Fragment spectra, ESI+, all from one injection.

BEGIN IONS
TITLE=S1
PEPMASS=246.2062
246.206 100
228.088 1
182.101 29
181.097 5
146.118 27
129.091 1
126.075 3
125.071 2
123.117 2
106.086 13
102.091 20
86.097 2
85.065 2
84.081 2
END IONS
Fragments: 146.118 C7H16NO2+, 123.117 C9H15+, 106.086 C4H12NO2+, 102.091 C5H12NO+. The ion is C13H28NO3+. RT 0.4 min.
Chance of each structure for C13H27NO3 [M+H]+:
CC1(C)CC(O)CC(C)(C)N1CCOCCO (in silico), p=0.20
CC1(C)CC(OCCO)CC(C)(C)N1CCO, p=0.07
none of these, p=0.73

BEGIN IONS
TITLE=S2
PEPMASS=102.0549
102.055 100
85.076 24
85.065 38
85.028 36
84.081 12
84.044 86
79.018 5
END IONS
Ion C4H8NO2+, likely [M+H]+ of C4H7NO2; structure open. RT 0.3 min.
Chance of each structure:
4-aminobut-2-enoic acid, NCC=CC(=O)O as [M+H]+, p=0.07
.gamma.-Amino-.beta.-hydroxybutyric acid, NCC(O)CC(=O)O as [M+H-H2O]+, p=0.06
2-aminocyclopropane-1-carboxylic acid, NC1CC1C(=O)O as [M+H]+, p=0.04
none of these, p=0.83

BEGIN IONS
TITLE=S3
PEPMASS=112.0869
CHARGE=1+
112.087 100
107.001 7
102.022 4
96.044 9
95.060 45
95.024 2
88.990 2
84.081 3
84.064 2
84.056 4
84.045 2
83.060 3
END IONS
[M+H]+ of C5H9N3, probably Histamine, NCCc1c[nH]cn1. RT 0.3 min.
Chance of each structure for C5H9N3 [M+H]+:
Histamine, NCCc1c[nH]cn1, p=0.81
none of these, p=0.19

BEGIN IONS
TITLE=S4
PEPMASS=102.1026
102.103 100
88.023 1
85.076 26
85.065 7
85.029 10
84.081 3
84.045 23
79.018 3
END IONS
Ion C4H12N3+, likely [M+H]+ of C4H11N3; structure open. RT 0.4 min.

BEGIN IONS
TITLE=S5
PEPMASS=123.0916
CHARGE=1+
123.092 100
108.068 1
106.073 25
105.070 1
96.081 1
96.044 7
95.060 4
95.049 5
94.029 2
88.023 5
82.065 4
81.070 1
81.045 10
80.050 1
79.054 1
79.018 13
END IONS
Assigned ions: 95.060 C5H7N2+, 82.065 C5H8N+, 81.045 C4H5N2+. Ion formula probably C7H11N2+. RT 0.6 min.

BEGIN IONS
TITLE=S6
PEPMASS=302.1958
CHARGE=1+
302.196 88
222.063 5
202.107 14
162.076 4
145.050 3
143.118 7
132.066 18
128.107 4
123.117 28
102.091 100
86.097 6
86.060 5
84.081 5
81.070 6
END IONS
Fragment formulas: 132.066 C5H10NO3+, 123.117 C9H15+, 102.091 C5H12NO+. Tentatively CC1(C)CC(OC(=O)CCC(=O)O)CC(C)(C)N1CCO (C15H27NO5, [M+H]+). RT 0.6 min.
Chance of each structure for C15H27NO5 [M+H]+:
CC1(C)CC(OC(=O)CCC(=O)O)CC(C)(C)N1CCO, p=0.56
CC1(C)CC(O)CC(C)(C)N1CCOC(=O)CCC(=O)O, p=0.07
CCON1C(C)(C)CC(OC(=O)CCC(=O)O)CC1(C)C, p=0.03
none of these, p=0.34

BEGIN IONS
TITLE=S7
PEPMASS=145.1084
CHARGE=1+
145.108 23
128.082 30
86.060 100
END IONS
[M+H]+ of C5H12N4O, probably 4-guanidinobutanamide, NC(=O)CCCN=C(N)N. Likely class: Carboxylic acids and derivatives. RT 0.3 min.
Chance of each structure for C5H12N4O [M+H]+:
4-guanidinobutanamide, NC(=O)CCCN=C(N)N, p=0.86
4-(hydrazinylmethylideneamino)butanamide, NN=CNCCCC(N)=O, p=0.04
none of these, p=0.10

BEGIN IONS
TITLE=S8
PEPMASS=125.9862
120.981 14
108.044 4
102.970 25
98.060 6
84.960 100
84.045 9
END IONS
Probably not a sample metabolite as such: calcium adduct ion, CaC3H4NO2+. RT 0.4 min.

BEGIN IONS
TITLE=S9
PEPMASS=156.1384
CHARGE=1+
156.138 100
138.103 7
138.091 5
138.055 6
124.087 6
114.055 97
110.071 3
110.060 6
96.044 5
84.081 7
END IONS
The ion is C9H18NO+. This scan alone may not settle the call. RT 0.5 min.

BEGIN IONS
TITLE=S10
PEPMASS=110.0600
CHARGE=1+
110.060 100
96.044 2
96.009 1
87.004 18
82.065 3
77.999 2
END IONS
Ion formula probably C6H8NO+. RT 0.5 min.

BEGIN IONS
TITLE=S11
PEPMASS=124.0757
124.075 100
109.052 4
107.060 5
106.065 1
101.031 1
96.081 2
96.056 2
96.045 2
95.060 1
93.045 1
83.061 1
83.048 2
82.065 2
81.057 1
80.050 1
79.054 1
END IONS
The ion is C7H10NO+. RT 0.4 min.

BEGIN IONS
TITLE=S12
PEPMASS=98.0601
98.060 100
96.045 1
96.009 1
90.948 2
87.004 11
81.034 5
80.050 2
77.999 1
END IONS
Assigned ions: 81.034 C5H5O+, 80.050 C5H6N+. Ion C5H8NO+, likely [M+H]+ of C5H7NO; structure open. RT 0.6 min.

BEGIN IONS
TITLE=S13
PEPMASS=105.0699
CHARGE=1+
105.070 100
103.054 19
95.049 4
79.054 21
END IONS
The ion is C8H9+. May be an in-source fragment. RT 0.6 min.

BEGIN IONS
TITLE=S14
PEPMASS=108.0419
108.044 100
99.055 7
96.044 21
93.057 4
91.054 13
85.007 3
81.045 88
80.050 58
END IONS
Unknown. RT 0.4 min.

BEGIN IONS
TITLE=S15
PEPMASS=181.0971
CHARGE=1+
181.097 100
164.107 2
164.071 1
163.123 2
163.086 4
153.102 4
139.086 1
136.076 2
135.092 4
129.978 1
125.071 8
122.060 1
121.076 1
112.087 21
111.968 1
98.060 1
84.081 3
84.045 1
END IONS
The ion is C9H13N2O2+. RT 0.5 min.

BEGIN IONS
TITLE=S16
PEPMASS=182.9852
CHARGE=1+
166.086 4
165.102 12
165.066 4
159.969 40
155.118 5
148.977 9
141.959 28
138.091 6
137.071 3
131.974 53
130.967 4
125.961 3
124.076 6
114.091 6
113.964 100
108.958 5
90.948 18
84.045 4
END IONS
Probably not a sample metabolite as such: iron adduct ion, FeC5H7N2O2+. RT 0.6 min.

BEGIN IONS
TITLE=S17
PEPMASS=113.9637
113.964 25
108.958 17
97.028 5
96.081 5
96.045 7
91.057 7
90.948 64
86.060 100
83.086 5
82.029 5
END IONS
Unknown. RT 0.5 min.

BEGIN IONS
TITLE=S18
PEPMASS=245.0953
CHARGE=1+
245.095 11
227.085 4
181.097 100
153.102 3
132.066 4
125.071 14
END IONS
Tentatively Cyclo(L-Pro-OMet), C[S+]([O-])CCC1NC(=O)C2CCCN2C1=O or a related isomer (C10H16N2O3S, [M+H]+). Likely class: Carboxylic acids and derivatives. RT 0.4 min.
Chance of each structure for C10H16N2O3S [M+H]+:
Cyclo(L-Pro-OMet), C[S+]([O-])CCC1NC(=O)C2CCCN2C1=O, p=0.62
none of these, p=0.38

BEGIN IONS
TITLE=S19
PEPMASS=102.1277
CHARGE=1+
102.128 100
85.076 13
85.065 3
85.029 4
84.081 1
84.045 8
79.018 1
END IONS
Ion formula probably C6H16N+. RT 0.4 min.

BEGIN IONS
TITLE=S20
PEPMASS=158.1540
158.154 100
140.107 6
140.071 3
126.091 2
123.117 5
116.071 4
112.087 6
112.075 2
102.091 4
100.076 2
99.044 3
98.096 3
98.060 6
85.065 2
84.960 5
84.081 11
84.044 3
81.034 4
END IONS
Ion formula probably C9H20NO+. RT 0.4 min.

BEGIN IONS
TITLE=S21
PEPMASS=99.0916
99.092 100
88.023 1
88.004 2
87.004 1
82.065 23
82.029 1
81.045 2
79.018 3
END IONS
Ion C5H11N2+, likely [M+H]+ of C5H10N2; structure open. RT 0.4 min.
Chance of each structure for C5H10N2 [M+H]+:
5-aminopentanenitrile, N#CCCCCN, p=0.08
3-methylbut-2-enimidamide, CC(C)=CC(=N)N, p=0.04
none of these, p=0.88

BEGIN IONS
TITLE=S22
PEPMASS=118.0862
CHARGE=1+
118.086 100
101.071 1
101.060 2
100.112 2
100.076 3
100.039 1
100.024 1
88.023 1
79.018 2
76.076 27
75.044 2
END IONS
The ion is C5H12NO2+. This scan alone may not settle the call. RT 0.3 min.

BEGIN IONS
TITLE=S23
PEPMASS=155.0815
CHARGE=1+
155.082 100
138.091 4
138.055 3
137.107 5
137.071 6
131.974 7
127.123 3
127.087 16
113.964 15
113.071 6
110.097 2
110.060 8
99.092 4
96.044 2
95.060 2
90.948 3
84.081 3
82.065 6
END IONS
Fragments: 137.071 C7H9N2O+, 127.087 C6H11N2O+, 113.071 C5H9N2O+, 110.060 C6H8NO+, 99.092 C5H11N2+, 82.065 C5H8N+. Ion C7H11N2O2+, likely [M+H]+ of C7H10N2O2; structure open. RT 0.5 min.
Chance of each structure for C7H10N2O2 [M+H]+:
Cyclo-prolylglycine, O=C1NCC(=O)N2CCCC12, p=0.49
none of these, p=0.51

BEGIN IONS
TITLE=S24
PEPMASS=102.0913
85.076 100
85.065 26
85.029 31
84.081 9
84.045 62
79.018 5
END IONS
The ion is C5H12NO+. RT 0.4 min.

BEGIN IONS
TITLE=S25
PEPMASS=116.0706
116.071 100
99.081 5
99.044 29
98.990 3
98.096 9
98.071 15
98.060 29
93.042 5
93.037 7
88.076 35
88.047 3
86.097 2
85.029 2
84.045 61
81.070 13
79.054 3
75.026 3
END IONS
Assigned ions: 88.076 C4H10NO+, 84.045 C4H6NO+. Ion C5H10NO2+, likely [M+H]+ of C5H9NO2; structure open. RT 0.4 min.
Chance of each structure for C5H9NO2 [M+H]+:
2-methoxy-3,4-dihydro-2H-pyrrol-5-ol, COC1CCC(O)=N1, p=0.09
methyl 4-iminobutanoate, COC(=O)CCC=N, p=0.03
none of these, p=0.88

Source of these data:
Organism or sample type: Homo sapiens
Mass spectrometer: Q Exactive
Extract: methanol-water (1:1)
Material: tooth powder
Method: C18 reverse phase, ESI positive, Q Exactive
Clinical group: no disease reported
Data set: phase2 1000 teeth
Repository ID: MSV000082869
